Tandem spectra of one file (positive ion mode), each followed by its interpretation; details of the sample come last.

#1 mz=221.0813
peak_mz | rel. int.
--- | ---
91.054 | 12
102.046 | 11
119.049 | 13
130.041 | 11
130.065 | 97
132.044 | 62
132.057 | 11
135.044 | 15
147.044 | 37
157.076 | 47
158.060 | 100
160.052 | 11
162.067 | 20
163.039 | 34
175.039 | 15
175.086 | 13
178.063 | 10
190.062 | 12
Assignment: The ion is C12H13O4+. Some main peaks are unassigned, so the spectrum may be mixed. It comes off at 1.4 min.

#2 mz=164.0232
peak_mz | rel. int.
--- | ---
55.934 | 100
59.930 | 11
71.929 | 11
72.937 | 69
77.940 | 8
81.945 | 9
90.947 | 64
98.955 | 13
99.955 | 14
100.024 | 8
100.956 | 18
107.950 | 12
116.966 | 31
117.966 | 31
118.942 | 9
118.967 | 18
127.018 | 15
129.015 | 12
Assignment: Reads as inorganic or metal-containing ion. Estimated probability 0.65. It comes off at 1.5 min.

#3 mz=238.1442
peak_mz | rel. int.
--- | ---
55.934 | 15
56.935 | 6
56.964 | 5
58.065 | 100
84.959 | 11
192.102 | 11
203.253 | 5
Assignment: Tentative composition C13H20NO3+. Estimated probability 0.72. It comes off at 1.7 min.
Fragment ions: 58.065 C3H8N+ | 192.102 C11H14NO2+ (C2H6O lost)

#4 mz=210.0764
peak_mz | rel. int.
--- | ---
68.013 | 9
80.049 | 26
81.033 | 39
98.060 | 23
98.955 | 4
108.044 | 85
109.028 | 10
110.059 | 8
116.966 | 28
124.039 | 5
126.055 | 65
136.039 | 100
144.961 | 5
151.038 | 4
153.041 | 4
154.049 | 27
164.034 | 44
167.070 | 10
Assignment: Ion C10H12NO4+, likely [M+H]+ of C10H11NO4; structure open. Estimated probability 0.72. It comes off at 1.8 min.
Fragment ions: 68.013 C3H2NO+ | 80.049 C5H6N+ | 81.033 C5H5O+ | 98.060 C5H8NO+ | 108.044 C6H6NO+ | 109.028 C6H5O2+ | 110.059 C6H8NO+ | 124.039 C6H6NO2+ (C4H6O2 lost) | 126.055 C6H8NO2+ (C4H4O2 lost) | 136.039 C7H6NO2+ (C3H6O2 lost) | 154.049 C7H8NO3+ (C3H4O lost) | 164.034 C8H6NO3+ (C2H6O lost) | 167.070 C9H11O3+ (HNCO lost)

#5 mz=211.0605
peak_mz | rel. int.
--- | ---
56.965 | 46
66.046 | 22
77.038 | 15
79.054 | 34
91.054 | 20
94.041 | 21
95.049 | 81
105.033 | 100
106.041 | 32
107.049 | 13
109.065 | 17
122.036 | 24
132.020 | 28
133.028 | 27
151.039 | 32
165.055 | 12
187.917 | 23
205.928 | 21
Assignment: Ion C10H11O5+, likely [M+H]+ of C10H10O5; structure open. Estimated probability 0.89. It comes off at 1.9 min.
Fragment ions: 77.038 C6H5+ | 79.054 C6H7+ | 91.054 C7H7+ | 94.041 C6H6O+• | 95.049 C6H7O+ | 105.033 C7H5O+ | 106.041 C7H6O+• | 107.049 C7H7O+ | 109.065 C7H9O+ | 122.036 C7H6O2+• | 133.028 C8H5O2+ (C2H6O3 lost) | 151.039 C8H7O3+ (C2H4O2 lost) | 165.055 C9H9O3+ (CH2O2 lost)

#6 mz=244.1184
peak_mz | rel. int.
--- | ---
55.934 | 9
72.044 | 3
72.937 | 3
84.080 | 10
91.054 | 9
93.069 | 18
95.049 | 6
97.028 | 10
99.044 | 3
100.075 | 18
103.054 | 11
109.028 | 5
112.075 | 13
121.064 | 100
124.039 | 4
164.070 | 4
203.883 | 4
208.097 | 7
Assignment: Tentative composition C11H18NO5+. Estimated probability 0.82. It comes off at 1.9 min.
Possible structures for C11H14O5 [M+NH4]+ (probability): 0.10 CC(=O)OCC1=CC(O)C2CC(=O)OCC12 | 0.06 Genipin, COC(=O)C1=COC(O)C2C(CO)=CCC12 | 0.84 other
Fragment ions: 84.080 C5H10N+ | 91.054 C7H7+ | 93.069 C7H9+ | 95.049 C6H7O+ | 97.028 C5H5O2+ | 100.075 C5H10NO+ | 103.054 C8H7+ | 109.028 C6H5O2+ | 112.075 C6H10NO+ | 121.064 C8H9O+ | 164.070 C9H10NO2+ (C2H8O3 lost) | 208.097 C11H14NO3+ (2 H2O lost)

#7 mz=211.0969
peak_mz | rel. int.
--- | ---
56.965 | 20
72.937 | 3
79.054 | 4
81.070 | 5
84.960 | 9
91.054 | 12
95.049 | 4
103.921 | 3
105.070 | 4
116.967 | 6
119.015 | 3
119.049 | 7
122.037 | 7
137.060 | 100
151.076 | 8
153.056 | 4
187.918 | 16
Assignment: Tentative composition C11H15O4+. The call may need more than this one scan. It comes off at 2.0 min.

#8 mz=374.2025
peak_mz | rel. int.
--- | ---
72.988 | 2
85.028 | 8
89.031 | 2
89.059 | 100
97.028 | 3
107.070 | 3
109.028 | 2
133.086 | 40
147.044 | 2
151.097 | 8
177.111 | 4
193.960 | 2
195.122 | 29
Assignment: [M+NH4]+ of C14H28O10; a weak lead is OCCOCCOCCOCCOC1OC(CO)C(O)C(O)C1O or something close to it. Estimated probability 0.67. It comes off at 2.1 min.
Possible structures for C14H28O10 [M+NH4]+ (probability): 0.67 OCCOCCOCCOCCOC1OC(CO)C(O)C(O)C1O | 0.33 other
Fragment ions: 85.028 C4H5O2+ | 89.059 C4H9O2+ | 133.086 C6H13O3+ | 151.097 C6H15O4+ | 177.111 C8H17O4+ | 195.122 C8H19O5+

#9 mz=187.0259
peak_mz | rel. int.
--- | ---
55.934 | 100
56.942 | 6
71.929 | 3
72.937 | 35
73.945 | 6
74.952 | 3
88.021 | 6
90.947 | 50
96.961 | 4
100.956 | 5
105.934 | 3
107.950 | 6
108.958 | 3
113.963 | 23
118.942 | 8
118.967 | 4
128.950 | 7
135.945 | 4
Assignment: Reads as inorganic or metal-containing ion. Estimated probability 0.80. It comes off at 2.1 min.

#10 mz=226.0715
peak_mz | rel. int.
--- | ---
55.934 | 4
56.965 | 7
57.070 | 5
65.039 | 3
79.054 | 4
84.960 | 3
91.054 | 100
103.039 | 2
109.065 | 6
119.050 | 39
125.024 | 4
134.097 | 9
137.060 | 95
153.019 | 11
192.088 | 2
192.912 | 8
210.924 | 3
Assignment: Low-mass fragments fit 109.065 C7H9O+, 91.054 C7H7+, 57.070 C4H9+. It comes off at 2.1 min.

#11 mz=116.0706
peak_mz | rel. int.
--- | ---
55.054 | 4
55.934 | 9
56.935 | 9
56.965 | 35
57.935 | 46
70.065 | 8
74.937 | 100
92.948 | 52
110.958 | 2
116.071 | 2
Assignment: The ion is C5H10NO2+. Some main peaks are unassigned, so the spectrum may be mixed. It comes off at 2.3 min.

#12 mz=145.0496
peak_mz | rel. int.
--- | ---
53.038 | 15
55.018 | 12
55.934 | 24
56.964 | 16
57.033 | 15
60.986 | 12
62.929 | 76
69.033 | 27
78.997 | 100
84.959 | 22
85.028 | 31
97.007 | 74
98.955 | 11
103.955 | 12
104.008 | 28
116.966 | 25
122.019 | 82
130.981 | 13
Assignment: Tentative composition C6H9O4+. Some main peaks are unassigned, so the spectrum may be mixed. It comes off at 2.4 min.

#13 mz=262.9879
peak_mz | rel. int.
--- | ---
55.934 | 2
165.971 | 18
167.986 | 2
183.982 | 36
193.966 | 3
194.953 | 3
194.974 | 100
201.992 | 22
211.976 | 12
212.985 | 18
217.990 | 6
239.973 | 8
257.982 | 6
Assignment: Reads as inorganic or metal-containing ion. Estimated probability 0.80. It comes off at 2.4 min.

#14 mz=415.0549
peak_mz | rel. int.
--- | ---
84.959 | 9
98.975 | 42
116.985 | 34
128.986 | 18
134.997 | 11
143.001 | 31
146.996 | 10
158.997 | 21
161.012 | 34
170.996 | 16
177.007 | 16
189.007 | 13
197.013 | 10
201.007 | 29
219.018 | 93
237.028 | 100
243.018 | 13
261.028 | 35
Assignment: Reads as metal adduct ion. Estimated probability 0.66. It comes off at 2.4 min.

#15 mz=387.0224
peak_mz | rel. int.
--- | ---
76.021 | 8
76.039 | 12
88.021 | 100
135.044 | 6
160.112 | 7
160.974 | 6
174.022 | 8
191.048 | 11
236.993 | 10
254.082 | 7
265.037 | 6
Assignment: Low-mass fragments fit 160.112 C11H14N+, 76.039 C2H6NO2+. It comes off at 2.4 min.

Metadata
Organism: Piper nigrum
Method: Orbitrap ID-X, LC-MS/MS
Title: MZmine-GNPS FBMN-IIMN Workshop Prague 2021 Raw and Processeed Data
